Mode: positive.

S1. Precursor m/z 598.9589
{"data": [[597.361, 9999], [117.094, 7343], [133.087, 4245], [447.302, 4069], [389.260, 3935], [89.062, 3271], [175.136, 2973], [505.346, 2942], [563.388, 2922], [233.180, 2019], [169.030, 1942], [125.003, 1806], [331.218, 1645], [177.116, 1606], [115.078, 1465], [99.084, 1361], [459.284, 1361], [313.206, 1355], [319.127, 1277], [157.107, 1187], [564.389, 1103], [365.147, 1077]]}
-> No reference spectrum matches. No formula scored well. By mass alone: 115.078 C6H11O2+, 89.062 C4H9O2+. Possible markers: 89.062 (polyethylene glycol unit). Retention 506 s.

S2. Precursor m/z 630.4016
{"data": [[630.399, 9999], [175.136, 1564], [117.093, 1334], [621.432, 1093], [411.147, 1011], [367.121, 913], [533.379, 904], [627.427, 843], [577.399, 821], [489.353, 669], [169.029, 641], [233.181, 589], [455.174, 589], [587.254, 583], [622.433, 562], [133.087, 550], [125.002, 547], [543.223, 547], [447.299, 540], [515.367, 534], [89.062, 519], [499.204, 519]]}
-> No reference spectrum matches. No formula scored well. By mass alone: 117.093 C6H13O2+, 89.062 C4H9O2+. Possible markers: 89.062 (polyethylene glycol unit). Retention 512 s.

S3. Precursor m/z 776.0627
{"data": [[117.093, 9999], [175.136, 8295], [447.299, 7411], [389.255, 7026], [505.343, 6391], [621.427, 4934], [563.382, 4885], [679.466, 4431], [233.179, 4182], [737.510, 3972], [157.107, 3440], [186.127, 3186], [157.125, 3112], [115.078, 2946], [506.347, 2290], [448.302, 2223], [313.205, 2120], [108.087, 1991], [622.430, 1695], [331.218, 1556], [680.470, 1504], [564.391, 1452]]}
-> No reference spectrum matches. No formula scored well. By mass alone: 157.125 C9H17O2+, 115.078 C6H11O2+. Retention 575 s.

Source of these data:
Organism or sample type: Homo sapiens
MS platform: maXis
Preparation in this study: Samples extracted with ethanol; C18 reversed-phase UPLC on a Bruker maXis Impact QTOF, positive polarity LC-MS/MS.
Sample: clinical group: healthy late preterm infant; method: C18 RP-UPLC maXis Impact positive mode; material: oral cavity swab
